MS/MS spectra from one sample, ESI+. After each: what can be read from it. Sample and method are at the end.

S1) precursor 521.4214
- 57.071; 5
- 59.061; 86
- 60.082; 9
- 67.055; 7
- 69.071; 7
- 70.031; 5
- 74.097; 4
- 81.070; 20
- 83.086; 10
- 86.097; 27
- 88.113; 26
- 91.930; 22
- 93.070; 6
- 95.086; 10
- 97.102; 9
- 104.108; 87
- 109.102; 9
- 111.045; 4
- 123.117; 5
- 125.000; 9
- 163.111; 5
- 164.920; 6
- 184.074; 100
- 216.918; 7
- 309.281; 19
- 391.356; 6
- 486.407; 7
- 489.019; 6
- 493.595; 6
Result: Small ions: 109.102 C8H13+, 104.108 C5H14NO+, 97.102 C7H13+, 95.086 C7H11+, 93.070 C7H9+, 88.113 C5H14N+, 86.097 C5H12N+, 83.086 C6H11+, 81.070 C6H9+, 69.071 C5H9+, 67.055 C5H7+, 60.082 C3H10N+, 59.061 C2H7N2+, 57.071 C4H9+. Often a marker: 104.108 (choline); isomers are possible. Elutes at 338 s.

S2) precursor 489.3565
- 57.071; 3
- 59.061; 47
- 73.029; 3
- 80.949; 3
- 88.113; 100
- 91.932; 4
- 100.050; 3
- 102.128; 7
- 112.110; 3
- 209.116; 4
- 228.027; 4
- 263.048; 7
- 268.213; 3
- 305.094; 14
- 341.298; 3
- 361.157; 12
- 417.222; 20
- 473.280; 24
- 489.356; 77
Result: Ion formula probably C28H50NaO5+. This ion alone may not settle the call. Some main peaks are unassigned, so the spectrum may be mixed. Elutes at 338 s.

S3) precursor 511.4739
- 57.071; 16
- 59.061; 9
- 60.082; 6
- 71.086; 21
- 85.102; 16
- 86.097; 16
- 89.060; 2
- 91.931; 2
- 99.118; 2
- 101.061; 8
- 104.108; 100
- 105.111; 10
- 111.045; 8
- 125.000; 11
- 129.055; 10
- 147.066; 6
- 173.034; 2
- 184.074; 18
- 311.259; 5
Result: Small ions: 104.108 C5H14NO+, 86.097 C5H12N+, 85.102 C6H13+, 71.086 C5H11+, 60.082 C3H10N+, 59.061 C2H7N2+, 57.071 C4H9+. Often a marker: 104.108 (choline); isomers are possible. Elutes at 338 s.

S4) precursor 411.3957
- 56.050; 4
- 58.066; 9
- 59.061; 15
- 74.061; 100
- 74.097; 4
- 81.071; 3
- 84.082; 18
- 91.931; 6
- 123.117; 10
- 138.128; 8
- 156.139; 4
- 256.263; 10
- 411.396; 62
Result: Ion C25H51N2O2+, likely [M+H]+ of C25H50N2O2; structure open. Estimated probability 0.82. Elutes at 338 s.
Peak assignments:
- 56.050 C3H6N+
- 58.066 C3H8N+
- 59.061 C2H7N2+
- 74.061 C3H8NO+
- 84.082 C5H10N+
- 123.117 C9H15+
- 138.128 C9H16N+
- 156.139 C9H18NO+
- 256.263 C16H34NO+
- 411.396 precursor
Chance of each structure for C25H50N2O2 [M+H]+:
- CCCCCCCCCCCCCCCC(=O)NC1CC(C)(C)N(O)C(C)(C)C1, p=0.50
- CCCCCCCCCCCC(=O)N(CCCC)C1CC(C)(C)N(O)C(C)(C)C1, p=0.07
- something else, p=0.43

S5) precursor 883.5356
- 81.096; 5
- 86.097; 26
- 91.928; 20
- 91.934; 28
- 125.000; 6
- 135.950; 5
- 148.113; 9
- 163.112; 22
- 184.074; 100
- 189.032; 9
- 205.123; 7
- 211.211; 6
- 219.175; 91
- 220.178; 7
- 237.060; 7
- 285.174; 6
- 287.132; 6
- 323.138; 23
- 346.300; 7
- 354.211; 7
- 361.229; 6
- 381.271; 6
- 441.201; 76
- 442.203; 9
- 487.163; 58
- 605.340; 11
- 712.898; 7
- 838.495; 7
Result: Small ions: 148.113 C10H14N+, 86.097 C5H12N+. Elutes at 339 s.

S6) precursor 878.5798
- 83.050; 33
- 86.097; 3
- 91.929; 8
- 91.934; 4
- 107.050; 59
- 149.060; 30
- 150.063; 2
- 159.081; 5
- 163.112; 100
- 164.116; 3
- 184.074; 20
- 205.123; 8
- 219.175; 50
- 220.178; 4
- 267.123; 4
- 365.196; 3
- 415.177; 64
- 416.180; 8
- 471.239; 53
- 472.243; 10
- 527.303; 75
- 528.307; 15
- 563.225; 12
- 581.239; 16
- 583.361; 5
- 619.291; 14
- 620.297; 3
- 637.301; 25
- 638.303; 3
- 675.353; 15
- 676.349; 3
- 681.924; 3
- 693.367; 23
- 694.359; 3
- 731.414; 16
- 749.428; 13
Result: Ion C52H80NO10+, likely [M+NH4]+ of C52H76O10; structure open. Class: Benzene and substituted derivatives. Estimated probability 0.76. Elutes at 339 s.
Peak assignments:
- 83.050 C5H7O+
- 107.050 C7H7O+
- 149.060 C9H9O2+
- 159.081 C11H11O+
- 163.112 C11H15O+
- 205.123 C13H17O2+
- 219.175 C15H23O+
- 267.123 C14H19O5+
- 415.177 C23H27O7+
- 471.239 C27H35O7+
- 527.303 C31H43O7+
- 581.239 C32H37O10+
- 637.301 C36H45O10+
- 693.367 C40H53O10+
- 749.428 C44H61O10+

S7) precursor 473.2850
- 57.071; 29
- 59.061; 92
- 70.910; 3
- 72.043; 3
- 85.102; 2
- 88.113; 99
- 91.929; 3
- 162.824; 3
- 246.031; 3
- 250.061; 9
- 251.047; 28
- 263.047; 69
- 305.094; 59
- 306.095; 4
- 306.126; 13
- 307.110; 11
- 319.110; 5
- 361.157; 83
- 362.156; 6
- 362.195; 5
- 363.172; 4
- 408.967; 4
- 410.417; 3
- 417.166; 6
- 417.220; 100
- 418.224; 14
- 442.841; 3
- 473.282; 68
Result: Small ions: 88.113 C5H14N+, 59.061 C2H7N2+, 57.071 C4H9+. Elutes at 339 s.

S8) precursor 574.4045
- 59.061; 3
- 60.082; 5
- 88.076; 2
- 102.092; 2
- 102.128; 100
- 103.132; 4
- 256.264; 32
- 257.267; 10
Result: Small ions: 102.128 C6H16N+, 60.082 C3H10N+. Elutes at 340 s.

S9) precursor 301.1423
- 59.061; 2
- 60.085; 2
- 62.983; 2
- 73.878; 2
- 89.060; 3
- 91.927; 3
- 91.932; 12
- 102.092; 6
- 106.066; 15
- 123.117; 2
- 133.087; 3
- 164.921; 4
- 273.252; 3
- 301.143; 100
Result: Small ions: 106.066 C7H8N+, 89.060 C4H9O2+, 59.061 C2H7N2+. Often a marker: 89.060 (polyethylene glycol unit); isomers are possible. Elutes at 340 s.

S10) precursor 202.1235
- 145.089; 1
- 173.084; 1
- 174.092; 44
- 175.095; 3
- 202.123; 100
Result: [M+H]+ of C13H15NO; best candidate, uncertain: 6-ethoxy-2,4-dimethylquinoline, CCOc1ccc2nc(C)cc(C)c2c1. Estimated probability 0.67. Elutes at 341 s.
Peak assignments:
- 174.092 C11H12NO+ loss of C2H4
- 202.123 precursor
Chance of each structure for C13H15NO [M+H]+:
- 6-ethoxy-2,4-dimethylquinoline, CCOc1ccc2nc(C)cc(C)c2c1, p=0.67
- something else, p=0.33

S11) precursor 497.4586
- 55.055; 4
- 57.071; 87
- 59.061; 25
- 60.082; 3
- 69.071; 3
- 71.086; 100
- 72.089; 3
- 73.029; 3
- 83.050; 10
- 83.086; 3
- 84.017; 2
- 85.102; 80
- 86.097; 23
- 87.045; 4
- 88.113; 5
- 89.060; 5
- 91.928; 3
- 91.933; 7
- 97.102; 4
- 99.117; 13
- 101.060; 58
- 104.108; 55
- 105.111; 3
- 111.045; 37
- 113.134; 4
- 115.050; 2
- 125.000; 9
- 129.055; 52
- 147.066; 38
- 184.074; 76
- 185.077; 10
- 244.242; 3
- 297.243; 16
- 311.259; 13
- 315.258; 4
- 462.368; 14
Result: Small ions: 104.108 C5H14NO+, 99.117 C7H15+, 88.113 C5H14N+, 86.097 C5H12N+, 85.102 C6H13+, 71.086 C5H11+, 59.061 C2H7N2+, 57.071 C4H9+. Often a marker: 104.108 (choline); isomers are possible. Elutes at 342 s.

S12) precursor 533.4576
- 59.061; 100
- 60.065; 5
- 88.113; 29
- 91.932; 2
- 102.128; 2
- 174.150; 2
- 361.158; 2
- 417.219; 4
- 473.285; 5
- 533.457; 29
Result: Ion formula C32H62NaO4+; adduct and structure open. This ion alone may not settle the call. Some main peaks are unassigned, so the spectrum may be mixed. Elutes at 342 s.

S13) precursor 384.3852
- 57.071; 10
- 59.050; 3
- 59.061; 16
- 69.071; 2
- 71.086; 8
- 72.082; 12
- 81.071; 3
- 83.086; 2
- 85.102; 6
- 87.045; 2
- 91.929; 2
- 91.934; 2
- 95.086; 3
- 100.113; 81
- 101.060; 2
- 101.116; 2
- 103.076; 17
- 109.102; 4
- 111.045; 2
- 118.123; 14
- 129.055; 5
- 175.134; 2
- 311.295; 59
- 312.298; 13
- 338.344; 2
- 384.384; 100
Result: Tentatively Diethylaminoethyl stearate, CCCCCCCCCCCCCCCCCC(=O)OCCN(CC)CC or a related isomer (C24H49NO2, [M+H]+). Class: Fatty Acyls. Estimated probability 0.59. Elutes at 342 s.
Peak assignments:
- 57.071 C4H9+
- 71.086 C5H11+
- 72.082 C4H10N+
- 85.102 C6H13+
- 100.113 C6H14N+
- 103.076 C5H11O2+
- 109.102 C8H13+
- 118.123 C6H16NO+
- 311.295 C20H39O2+ loss of C4H11N
- 384.384 precursor
Chance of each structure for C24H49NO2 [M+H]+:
- Diethylaminoethyl stearate, CCCCCCCCCCCCCCCCCC(=O)OCCN(CC)CC, p=0.59
- something else, p=0.41

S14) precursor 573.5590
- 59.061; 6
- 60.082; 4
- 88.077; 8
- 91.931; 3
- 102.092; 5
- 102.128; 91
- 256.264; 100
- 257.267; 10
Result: Candidate ion formulas, none certain: C34H73N2O4+ (82% of fragment height). Assuming C34H73N2O4+: main product ions: 256.264 C16H34NO+, 102.128 C6H16N+, 102.092 C5H12NO+, 88.077 C4H10NO+, 60.082 C3H10N+, 59.061 C2H7N2+. Elutes at 343 s.

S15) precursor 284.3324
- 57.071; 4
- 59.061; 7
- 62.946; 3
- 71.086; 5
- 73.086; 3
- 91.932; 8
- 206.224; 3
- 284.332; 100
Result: Ion formula probably C19H42N+. Elutes at 343 s.

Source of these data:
Source: Homo sapiens
Mass spectrometer: Q-Exactive
Preparation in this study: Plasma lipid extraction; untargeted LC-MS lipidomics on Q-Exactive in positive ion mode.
Clinical group: normal control
Method: positive mode LC-MS, Q-Exactive
Material: plasma
Title: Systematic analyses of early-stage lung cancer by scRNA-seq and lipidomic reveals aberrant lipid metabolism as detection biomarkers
